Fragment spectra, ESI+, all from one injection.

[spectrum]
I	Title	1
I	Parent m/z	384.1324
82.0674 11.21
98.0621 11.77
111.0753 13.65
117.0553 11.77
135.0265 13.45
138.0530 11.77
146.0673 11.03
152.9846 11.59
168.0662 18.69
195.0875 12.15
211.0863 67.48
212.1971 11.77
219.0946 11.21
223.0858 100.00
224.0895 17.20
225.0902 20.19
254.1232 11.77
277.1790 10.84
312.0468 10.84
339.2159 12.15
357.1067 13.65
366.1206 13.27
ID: Mass differences fit H2O to 366.1206. Fragments with one fitting formula: 168.0662 C8H10NO3+, 117.0553 C5H9O3+. Eluted at 240 s.

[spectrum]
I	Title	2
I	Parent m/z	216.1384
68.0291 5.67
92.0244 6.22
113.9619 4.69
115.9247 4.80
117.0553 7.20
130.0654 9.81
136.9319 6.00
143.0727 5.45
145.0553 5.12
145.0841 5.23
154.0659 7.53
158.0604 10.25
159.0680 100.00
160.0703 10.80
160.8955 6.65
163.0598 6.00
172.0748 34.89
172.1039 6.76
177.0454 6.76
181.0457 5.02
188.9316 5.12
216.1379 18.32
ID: C14H18NO+; most likely C14H17NO as [M+H]+. No structure assigned. This scan alone may not settle the call. Eluted at 270 s.
Possible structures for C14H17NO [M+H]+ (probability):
  16% Pseudane V, CCCCCc1cc(=O)c2ccccc2[nH]1
  5% 2-isopentylquinoline-4-one, CC(C)CCc1cc(=O)c2ccccc2[nH]1
  79% not listed
Peaks:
  130.0654 C9H8N+
  154.0659 C11H8N+
  158.0604 C10H8NO+
  159.0680 C10H9NO+•
  172.0748 C11H10NO+
  216.1379 C14H18NO+ (precursor)

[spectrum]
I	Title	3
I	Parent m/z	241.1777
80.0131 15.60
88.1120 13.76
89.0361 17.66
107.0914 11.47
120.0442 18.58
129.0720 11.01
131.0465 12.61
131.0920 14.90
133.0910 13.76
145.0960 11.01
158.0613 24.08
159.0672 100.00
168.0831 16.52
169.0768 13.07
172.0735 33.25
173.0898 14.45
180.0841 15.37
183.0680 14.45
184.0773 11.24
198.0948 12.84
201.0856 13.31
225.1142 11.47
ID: Fragments with one fitting formula: 88.1120 C5H14N+. Eluted at 284 s.

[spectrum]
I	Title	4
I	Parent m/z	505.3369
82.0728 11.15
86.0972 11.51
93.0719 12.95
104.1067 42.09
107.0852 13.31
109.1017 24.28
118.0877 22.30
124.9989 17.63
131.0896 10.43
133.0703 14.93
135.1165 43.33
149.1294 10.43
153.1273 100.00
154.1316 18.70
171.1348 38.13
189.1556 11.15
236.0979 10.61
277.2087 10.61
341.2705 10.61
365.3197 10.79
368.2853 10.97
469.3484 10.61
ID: Fragments with one fitting formula: 135.1165 C10H15+, 109.1017 C8H13+, 107.0852 C8H11+, 104.1067 C5H14NO+, 86.0972 C5H12N+. Often a marker: 104.1067 (choline); isomers are possible. Eluted at 418 s.

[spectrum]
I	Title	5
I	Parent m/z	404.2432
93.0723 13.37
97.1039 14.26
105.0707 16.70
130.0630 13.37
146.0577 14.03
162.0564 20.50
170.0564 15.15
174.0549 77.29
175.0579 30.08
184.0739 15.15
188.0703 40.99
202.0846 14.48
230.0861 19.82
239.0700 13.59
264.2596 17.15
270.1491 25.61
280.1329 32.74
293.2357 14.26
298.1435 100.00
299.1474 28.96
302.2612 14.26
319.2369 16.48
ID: Fragments with one fitting formula: 105.0707 C8H9+. Eluted at 456 s.

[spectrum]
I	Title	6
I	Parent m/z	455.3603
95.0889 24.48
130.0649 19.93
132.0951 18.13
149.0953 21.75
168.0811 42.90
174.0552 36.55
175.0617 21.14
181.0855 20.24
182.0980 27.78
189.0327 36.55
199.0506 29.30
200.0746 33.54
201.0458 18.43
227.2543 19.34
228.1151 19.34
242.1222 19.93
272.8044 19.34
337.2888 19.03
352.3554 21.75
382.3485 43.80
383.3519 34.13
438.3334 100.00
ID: Mass differences fit NH3 to 438.3334. Ranked ion formulas (unconfirmed): C29H47N2O2+, score 0.51. The first would be C29H46N2O2 as [M+H]+. Under C29H47N2O2+: peaks explained: 438.3334 C29H44NO2+, 382.3485 C27H44N+, 337.2888 C25H37+, 174.0552 C10H8NO2+, 168.0811 C12H10N+, 149.0953 C10H13O+, 130.0649 C9H8N+. Eluted at 495 s.

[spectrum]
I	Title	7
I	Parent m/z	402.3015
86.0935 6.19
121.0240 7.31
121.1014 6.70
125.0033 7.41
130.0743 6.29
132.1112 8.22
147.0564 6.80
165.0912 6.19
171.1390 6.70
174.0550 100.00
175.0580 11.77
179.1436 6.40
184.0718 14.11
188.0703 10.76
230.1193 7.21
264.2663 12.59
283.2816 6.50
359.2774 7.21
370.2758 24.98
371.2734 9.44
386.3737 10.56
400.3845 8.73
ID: Tentative composition C25H40NO3+. Eluted at 608 s.
Peaks:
  121.1014 C9H13+
  165.0912 C10H13O2+
  174.0550 C10H8NO2+
  179.1436 C12H19O+
  188.0703 C11H10NO2+
  370.2758 C24H36NO2+

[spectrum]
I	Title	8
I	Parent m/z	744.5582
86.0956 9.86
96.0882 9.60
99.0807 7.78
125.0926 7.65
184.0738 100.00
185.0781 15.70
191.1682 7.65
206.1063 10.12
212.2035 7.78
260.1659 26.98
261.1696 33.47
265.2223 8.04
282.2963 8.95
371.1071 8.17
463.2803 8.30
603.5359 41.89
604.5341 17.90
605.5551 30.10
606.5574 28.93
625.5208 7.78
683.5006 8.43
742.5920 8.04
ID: Tentative composition C41H79NO8P+. This scan alone may not settle the call. Eluted at 755 s.
Peaks:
  86.0956 C5H12N+
  99.0807 C6H11O+
  184.0738 C5H15NO4P+
  260.1659 C16H22NO2+
  261.1696 C13H25O5+
  463.2803 C23H44O7P+
  603.5359 C39H71O4+
  683.5006 C39H72O7P+

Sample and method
Organism listed for the study: Pseudomonas aeruginosa group
Mass spectrometer: maXis
Study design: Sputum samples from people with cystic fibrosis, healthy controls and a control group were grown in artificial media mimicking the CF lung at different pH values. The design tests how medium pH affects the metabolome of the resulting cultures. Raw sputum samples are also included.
Sample metadata: material: sputum culture in artificial CF medium; setting: pH 5; health: cystic fibrosis
Data set: WinCF pH Experiments
Keywords: cystic fibrosis
